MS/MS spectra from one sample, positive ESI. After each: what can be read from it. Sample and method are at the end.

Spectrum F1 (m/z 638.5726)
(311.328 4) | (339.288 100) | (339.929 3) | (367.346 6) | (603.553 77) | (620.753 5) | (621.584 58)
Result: Ion formula C39H76NO5+; adduct and structure open. This scan alone may not settle the call. tR 1409 s.

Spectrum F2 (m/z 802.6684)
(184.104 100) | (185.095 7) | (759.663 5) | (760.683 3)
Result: Best ion formula, uncertain: C46H93NO7P+. This scan alone may not settle the call. tR 1444 s.

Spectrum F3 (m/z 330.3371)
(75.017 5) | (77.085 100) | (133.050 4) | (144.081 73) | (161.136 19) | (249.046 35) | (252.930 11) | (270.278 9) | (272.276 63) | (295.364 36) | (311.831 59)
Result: Best ion formula, uncertain: C20H44NO2+. Some main peaks are unassigned, so the spectrum may be mixed. tR 1456 s.

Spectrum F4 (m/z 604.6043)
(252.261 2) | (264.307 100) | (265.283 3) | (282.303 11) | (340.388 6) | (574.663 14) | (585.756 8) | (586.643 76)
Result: Ion formula C40H78NO2+; adduct and structure open. This scan alone may not settle the call. Some main peaks are unassigned, so the spectrum may be mixed. tR 1422 s.

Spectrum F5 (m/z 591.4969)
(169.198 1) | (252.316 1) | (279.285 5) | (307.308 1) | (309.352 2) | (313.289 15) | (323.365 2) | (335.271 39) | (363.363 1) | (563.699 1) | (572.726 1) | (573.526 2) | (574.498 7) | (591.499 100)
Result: Ion formula C35H68NaO5+; adduct and structure open. This ion alone may not settle the call. tR 1403 s.

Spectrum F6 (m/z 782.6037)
(120.967 18) | (145.998 7) (C2H6NNaO3P+) | (164.009 60) (C2H8NNaO4P+) | (250.254 4) (C17H32N+) | (264.270 18) (C18H34N+) | (265.273 13) | (618.593 4) | (619.604 49) (C41H79O3+) | (640.574 3) | (641.585 14) (C41H78NaO3+) | (659.596 3) | (738.551 21) | (739.563 100) (C41H81NaO7P+ (C2H5N lost)) | (782.605 43) (C43H86NNaO7P+ (precursor))
Result: A weak lead: PE O-38:1, C43H86NO7P, [M+Na]+. Confidence 0.89. tR 1453 s.

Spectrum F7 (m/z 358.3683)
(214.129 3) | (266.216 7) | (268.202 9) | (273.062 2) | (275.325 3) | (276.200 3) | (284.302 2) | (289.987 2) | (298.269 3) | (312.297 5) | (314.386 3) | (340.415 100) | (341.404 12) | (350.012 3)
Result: Best ion formula, uncertain: C22H48NO2+. tR 1436 s.

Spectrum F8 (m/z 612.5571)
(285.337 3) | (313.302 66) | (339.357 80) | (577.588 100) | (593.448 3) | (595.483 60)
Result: Ion formula C37H74NO5+; adduct and structure open. This scan alone may not settle the call. Some main peaks are unassigned, so the spectrum may be mixed. tR 1404 s.

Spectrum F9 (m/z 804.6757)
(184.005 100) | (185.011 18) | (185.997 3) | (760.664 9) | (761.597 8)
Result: Best ion formula, uncertain: C46H93NO7P+. What was isolated is the M+2 isotope of that ion. tR 1444 s.

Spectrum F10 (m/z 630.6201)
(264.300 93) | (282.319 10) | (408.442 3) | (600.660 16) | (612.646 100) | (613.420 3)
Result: Best ion formula, uncertain: C42H80NO2+. This scan alone may not settle the call. Some main peaks are unassigned, so the spectrum may be mixed. tR 1419 s.

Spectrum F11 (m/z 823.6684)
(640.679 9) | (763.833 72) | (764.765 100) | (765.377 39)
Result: Ion formula C46H93N2NaO6P+; adduct and structure open. This scan alone may not settle the call. Some main peaks are unassigned, so the spectrum may be mixed. tR 1438 s.

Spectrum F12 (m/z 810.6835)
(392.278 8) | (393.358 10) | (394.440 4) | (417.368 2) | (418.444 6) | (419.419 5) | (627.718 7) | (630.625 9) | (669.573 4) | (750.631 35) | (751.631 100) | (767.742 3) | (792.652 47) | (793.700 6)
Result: Best ion formula, uncertain: C48H92NO8+. This scan alone may not settle the call. tR 1424 s.

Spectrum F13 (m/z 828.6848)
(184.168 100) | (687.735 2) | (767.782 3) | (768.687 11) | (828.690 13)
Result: Best ion formula, uncertain: C48H95NO7P+. This scan alone may not settle the call. tR 1443 s.

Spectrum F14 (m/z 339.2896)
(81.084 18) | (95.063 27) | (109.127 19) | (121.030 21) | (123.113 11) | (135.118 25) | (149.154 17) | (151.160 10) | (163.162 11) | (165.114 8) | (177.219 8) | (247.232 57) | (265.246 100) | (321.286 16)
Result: Ion formula C21H39O3+; adduct and structure open. This scan alone may not settle the call. Some main peaks are unassigned, so the spectrum may be mixed. tR 1409 s.

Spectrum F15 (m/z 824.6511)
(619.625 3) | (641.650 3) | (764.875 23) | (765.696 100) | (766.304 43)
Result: Best ion formula, uncertain: C46H92NNaO7P+. This ion alone may not settle the call. Some main peaks are unassigned, so the spectrum may be mixed. tR 1447 s.

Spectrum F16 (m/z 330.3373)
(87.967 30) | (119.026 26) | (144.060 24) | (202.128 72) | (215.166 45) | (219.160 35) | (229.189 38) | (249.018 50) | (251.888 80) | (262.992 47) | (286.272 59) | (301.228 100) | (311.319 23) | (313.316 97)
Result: Best ion formula, uncertain: C20H44NO2+. Some main peaks are unassigned, so the spectrum may be mixed. tR 1430 s.

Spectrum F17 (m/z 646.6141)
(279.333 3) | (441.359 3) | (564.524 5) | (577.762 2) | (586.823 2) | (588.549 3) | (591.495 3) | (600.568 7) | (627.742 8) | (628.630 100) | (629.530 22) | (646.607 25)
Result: Reads as inorganic or metal-containing ion. Confidence 0.65. tR 1432 s.

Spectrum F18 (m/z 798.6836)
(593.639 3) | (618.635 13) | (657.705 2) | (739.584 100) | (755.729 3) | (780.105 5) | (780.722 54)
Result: Best ion formula, uncertain: C47H92NO8+. This scan alone may not settle the call. Some main peaks are unassigned, so the spectrum may be mixed. tR 1451 s.

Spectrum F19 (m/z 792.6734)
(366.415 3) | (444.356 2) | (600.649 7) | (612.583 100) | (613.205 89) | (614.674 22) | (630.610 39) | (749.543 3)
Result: Ion formula C48H90NO7+; adduct and structure open. This scan alone may not settle the call. tR 1419 s.

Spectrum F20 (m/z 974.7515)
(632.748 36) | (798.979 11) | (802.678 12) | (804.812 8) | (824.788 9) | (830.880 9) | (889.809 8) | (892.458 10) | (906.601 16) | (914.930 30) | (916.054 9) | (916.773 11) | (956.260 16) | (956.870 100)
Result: Best ion formula, uncertain: C54H104NO13+. This scan alone may not settle the call. Some main peaks are unassigned, so the spectrum may be mixed. tR 1449 s.

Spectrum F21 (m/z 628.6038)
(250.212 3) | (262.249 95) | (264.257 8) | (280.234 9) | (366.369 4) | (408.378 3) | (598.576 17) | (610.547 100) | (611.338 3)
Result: Best ion formula, uncertain: C42H78NO2+. This scan alone may not settle the call. Some main peaks are unassigned, so the spectrum may be mixed. tR 1430 s.

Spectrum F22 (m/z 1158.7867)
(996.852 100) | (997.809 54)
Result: Best ion formula, uncertain: C60H113NNaO18+. This ion alone may not settle the call. tR 1434 s.

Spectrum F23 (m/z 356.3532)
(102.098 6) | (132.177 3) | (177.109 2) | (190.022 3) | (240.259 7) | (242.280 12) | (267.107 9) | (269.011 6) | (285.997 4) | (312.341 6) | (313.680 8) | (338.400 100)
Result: Best ion formula, uncertain: C22H46NO2+. Some main peaks are unassigned, so the spectrum may be mixed. tR 1426 s.

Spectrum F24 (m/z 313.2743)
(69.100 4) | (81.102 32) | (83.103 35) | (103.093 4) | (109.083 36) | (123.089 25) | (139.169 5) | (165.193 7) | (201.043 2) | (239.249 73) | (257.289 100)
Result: Best ion formula, uncertain: C19H37O3+. This scan alone may not settle the call. Some main peaks are unassigned, so the spectrum may be mixed. tR 1403 s.

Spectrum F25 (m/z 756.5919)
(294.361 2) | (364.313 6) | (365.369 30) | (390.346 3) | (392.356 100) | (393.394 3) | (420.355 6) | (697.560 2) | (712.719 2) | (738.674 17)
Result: Best ion formula, uncertain: C43H83NO7P+. This scan alone may not settle the call. tR 1415 s.

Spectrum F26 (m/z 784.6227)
(294.308 9) | (364.298 5) (C19H43NO3P+) | (390.320 33) | (393.373 100) (C26H49O2+) | (395.373 13) | (446.369 10) | (474.411 5) | (620.673 7) (C42H86NO+) | (642.672 5) | (660.707 6) | (739.707 8) | (740.631 78) (C44H87NO5P+ (CO2 lost)) | (741.632 20) | (766.638 44)
Result: A weak lead: PE O-40:3, C45H86NO7P, [M+H]+. This scan alone may not settle the call. Confidence 0.69. tR 1455 s.

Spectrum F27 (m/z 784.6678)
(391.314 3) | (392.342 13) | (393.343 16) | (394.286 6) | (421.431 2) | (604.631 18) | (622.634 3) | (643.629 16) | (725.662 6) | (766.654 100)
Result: Best ion formula, uncertain: C46H90NO8+. This scan alone may not settle the call. tR 1420 s.

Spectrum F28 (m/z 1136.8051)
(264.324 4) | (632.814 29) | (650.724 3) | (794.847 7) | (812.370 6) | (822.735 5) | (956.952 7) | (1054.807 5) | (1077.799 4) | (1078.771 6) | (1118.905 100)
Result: Best ion formula, uncertain: C60H114NO18+. This scan alone may not settle the call. Some main peaks are unassigned, so the spectrum may be mixed. tR 1433 s.

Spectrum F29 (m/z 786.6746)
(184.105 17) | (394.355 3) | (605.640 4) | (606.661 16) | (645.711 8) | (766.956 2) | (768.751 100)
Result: Best ion formula, uncertain: C46H90NO8+. What was isolated is the M+2 isotope of that ion. tR 1423 s.

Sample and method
Organism or sample type: Homo sapiens
MS platform: LTQ Orbitrap Velos
Treatment: viral protein NSP4 plasmid
Material: cells
Strain: HEK293T
Time: 48 h
Data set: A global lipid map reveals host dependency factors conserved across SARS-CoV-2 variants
